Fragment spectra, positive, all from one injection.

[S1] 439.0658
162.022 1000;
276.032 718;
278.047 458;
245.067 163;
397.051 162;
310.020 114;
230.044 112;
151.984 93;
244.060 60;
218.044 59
Losses from the precursor: C2H2O to 397.051, C5H7NO3 to 310.020. RT = 33.5 min

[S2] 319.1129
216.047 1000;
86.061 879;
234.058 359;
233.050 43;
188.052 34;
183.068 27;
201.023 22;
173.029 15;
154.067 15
Ion formula probably C16H19N2O3S+. Confidence 0.68. RT = 33.5 min.
Fragment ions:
86.061 C4H8NO+
216.047 C12H10NOS+
234.058 C12H12NO2S+

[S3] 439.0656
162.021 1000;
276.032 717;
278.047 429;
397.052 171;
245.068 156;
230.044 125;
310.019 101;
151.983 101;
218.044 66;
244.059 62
Losses from the precursor: C2H2O to 397.052, C5H7NO3 to 310.019. RT = 33.5 min

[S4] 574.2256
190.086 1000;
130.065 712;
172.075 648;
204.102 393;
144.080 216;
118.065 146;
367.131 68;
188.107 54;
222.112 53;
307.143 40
Low-mass fragments fit 130.065 C9H8N+, 118.065 C8H8N+. RT = 33.5 min

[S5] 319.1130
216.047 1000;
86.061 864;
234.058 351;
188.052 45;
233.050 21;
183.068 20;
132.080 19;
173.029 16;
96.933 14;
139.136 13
Ion formula probably C16H19N2O3S+. Confidence 0.68. RT = 33.5 min.
Fragment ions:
86.061 C4H8NO+
188.052 C11H10NS+
216.047 C12H10NOS+
234.058 C12H12NO2S+

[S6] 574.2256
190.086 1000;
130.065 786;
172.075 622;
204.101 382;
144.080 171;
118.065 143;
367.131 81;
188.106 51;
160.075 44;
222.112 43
Low-mass fragments fit 118.065 C8H8N+. Tentative formulas, best first: C36H32NO6+ (91% of fragment height). RT = 33.5 min

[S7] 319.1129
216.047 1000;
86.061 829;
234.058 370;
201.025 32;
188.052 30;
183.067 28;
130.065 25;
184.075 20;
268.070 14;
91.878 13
Ion formula probably C16H19N2O3S+. Confidence 0.68. RT = 33.5 min.
Fragment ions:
86.061 C4H8NO+
216.047 C12H10NOS+
234.058 C12H12NO2S+

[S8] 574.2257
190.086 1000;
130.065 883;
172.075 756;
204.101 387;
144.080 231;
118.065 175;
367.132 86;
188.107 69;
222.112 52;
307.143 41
Low-mass fragments fit 130.065 C9H8N+, 118.065 C8H8N+. Tentative formulas, best first: C36H32NO6+ (92% of fragment height). RT = 33.6 min

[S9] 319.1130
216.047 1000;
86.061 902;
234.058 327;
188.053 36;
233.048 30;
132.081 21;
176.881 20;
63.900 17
Ion formula probably C16H19N2O3S+. Confidence 0.68. RT = 33.6 min.
Fragment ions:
86.061 C4H8NO+
216.047 C12H10NOS+
234.058 C12H12NO2S+

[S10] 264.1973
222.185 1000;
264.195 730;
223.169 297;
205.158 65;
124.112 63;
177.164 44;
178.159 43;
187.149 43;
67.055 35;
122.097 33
C16H26NO2+; most likely C16H25NO2 as [M+H]+. No structure assigned. Confidence 0.90. RT = 33.6 min.
Fragment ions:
124.112 C8H14N+
177.164 C13H21+
178.159 C12H20N+
187.149 C14H19+
205.158 C14H21O+
222.185 C14H24NO+
223.169 C14H23O2+
264.195 precursor

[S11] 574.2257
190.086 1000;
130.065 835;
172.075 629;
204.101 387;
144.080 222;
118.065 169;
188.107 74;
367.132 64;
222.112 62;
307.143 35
Low-mass fragments fit 130.065 C9H8N+, 118.065 C8H8N+. Tentative formulas, best first: C36H32NO6+ (87% of fragment height). RT = 33.6 min

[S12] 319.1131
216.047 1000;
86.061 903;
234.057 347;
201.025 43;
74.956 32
Ion formula probably C16H19N2O3S+. Confidence 0.68. RT = 33.6 min.
Fragment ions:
86.061 C4H8NO+
216.047 C12H10NOS+
234.057 C12H12NO2S+

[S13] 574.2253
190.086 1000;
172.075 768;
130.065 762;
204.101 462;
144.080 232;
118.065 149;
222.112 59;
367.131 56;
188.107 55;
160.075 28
Low-mass fragments fit 130.065 C9H8N+, 118.065 C8H8N+. RT = 33.6 min

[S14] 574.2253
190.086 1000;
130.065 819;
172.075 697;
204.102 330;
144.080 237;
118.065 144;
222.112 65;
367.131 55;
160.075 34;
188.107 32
Low-mass fragments fit 130.065 C9H8N+, 118.065 C8H8N+. RT = 33.6 min

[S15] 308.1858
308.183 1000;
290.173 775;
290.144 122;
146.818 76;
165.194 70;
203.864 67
Ion formula probably C17H26NO4+. Confidence 0.71. RT = 33.6 min.
Fragment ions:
290.173 C17H24NO3+
308.183 precursor

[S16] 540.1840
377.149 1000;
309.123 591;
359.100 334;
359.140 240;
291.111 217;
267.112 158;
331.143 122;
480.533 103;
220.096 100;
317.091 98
C27H30N3O7S+; most likely C27H29N3O7S as [M+H]+. No structure assigned. This scan alone may not settle the call. Confidence 0.72. RT = 33.6 min.
Fragment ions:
220.096 C12H14NO3+
267.112 C16H15N2O2+
291.111 C18H15N2O2+
309.123 C18H17N2O3+
317.091 C19H13N2O3+
331.143 C21H19N2O2+
377.149 C22H21N2O4+

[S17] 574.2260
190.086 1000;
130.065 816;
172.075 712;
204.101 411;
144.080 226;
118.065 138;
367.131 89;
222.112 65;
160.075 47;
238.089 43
Low-mass fragments fit 130.065 C9H8N+, 118.065 C8H8N+. Tentative formulas, best first: C36H32NO6+ (92% of fragment height); C33H36NO6S+ (97% of fragment height). RT = 33.6 min

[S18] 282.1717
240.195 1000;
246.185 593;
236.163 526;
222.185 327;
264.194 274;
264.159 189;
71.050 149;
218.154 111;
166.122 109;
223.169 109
Ion formula probably C15H24NO4+. Some main peaks are unassigned, so the spectrum may be mixed. RT = 33.7 min

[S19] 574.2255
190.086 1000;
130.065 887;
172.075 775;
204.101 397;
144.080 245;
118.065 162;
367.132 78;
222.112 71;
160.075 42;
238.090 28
Low-mass fragments fit 130.065 C9H8N+, 118.065 C8H8N+. RT = 33.7 min

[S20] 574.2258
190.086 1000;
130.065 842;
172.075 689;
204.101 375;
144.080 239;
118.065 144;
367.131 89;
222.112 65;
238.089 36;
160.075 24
Low-mass fragments fit 130.065 C9H8N+, 118.065 C8H8N+. RT = 33.7 min

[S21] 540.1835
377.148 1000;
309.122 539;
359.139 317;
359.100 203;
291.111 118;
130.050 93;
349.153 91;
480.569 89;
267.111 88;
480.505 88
C27H30N3O7S+; most likely C27H29N3O7S as [M+H]+. No structure assigned. This scan alone may not settle the call. Confidence 0.83. RT = 33.7 min.
Fragment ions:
130.050 C5H8NO3+
267.111 C16H15N2O2+
291.111 C18H15N2O2+
309.122 C18H17N2O3+
349.153 C21H21N2O3+
377.148 C22H21N2O4+

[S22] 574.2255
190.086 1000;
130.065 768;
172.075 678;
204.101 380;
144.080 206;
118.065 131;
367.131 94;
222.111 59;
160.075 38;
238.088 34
Low-mass fragments fit 130.065 C9H8N+, 118.065 C8H8N+. Tentative formulas, best first: C36H32NO6+ (94% of fragment height). RT = 33.7 min

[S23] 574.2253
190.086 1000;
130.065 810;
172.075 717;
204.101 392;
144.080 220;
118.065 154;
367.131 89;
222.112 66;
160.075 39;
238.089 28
Low-mass fragments fit 130.065 C9H8N+, 118.065 C8H8N+. Tentative formulas, best first: C36H32NO6+ (93% of fragment height). RT = 33.8 min

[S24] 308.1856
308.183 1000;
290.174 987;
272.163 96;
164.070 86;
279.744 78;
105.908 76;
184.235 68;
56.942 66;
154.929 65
Ion formula probably C17H26NO4+. Confidence 0.73. RT = 33.8 min.
Fragment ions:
164.070 C9H10NO2+
272.163 C17H22NO2+
290.174 C17H24NO3+
308.183 precursor

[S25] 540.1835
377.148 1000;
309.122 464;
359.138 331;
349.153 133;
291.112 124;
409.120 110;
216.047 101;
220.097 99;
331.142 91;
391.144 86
C27H30N3O7S+; most likely C27H29N3O7S as [M+H]+. No structure assigned. This scan alone may not settle the call. Confidence 0.87. RT = 33.8 min.
Fragment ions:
216.047 C12H10NOS+
220.097 C12H14NO3+
291.112 C18H15N2O2+
309.122 C18H17N2O3+
331.142 C21H19N2O2+
349.153 C21H21N2O3+
359.138 C22H19N2O3+
377.148 C22H21N2O4+

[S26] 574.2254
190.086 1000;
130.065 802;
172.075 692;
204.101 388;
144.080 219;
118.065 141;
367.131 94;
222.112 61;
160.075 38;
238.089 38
Low-mass fragments fit 118.065 C8H8N+. Tentative formulas, best first: C36H32NO6+ (93% of fragment height). RT = 33.8 min

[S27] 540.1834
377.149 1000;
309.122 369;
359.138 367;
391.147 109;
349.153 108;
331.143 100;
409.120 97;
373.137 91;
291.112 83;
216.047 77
C27H30N3O7S+; most likely C27H29N3O7S as [M+H]+. No structure assigned. This scan alone may not settle the call. Confidence 0.88. RT = 33.8 min.
Fragment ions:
216.047 C12H10NOS+
291.112 C18H15N2O2+
309.122 C18H17N2O3+
331.143 C21H19N2O2+
349.153 C21H21N2O3+
359.138 C22H19N2O3+
377.149 C22H21N2O4+

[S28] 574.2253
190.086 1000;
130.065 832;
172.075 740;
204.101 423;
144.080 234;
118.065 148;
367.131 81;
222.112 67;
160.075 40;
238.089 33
Low-mass fragments fit 130.065 C9H8N+, 118.065 C8H8N+. RT = 33.8 min

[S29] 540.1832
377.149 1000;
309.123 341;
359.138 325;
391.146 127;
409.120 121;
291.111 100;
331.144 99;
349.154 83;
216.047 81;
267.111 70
C27H30N3O7S+; most likely C27H29N3O7S as [M+H]+. No structure assigned. This scan alone may not settle the call. Confidence 0.88. RT = 33.8 min.
Fragment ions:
216.047 C12H10NOS+
267.111 C16H15N2O2+
291.111 C18H15N2O2+
309.123 C18H17N2O3+
331.144 C21H19N2O2+
349.154 C21H21N2O3+
359.138 C22H19N2O3+
377.149 C22H21N2O4+

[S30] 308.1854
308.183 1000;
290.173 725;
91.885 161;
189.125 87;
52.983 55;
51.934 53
Ion formula probably C17H26NO4+. This scan alone may not settle the call. Confidence 0.85. RT = 33.8 min.
Fragment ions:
290.173 C17H24NO3+
308.183 precursor

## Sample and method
Organism or sample type: Streptomyces coelicolor
MS platform: Diones UltiMate 3000
Preparation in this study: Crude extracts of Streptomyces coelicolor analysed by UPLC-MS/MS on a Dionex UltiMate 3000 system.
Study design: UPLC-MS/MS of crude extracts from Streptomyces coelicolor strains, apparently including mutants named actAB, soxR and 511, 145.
Data set: Streptomyces data August 2019
Repository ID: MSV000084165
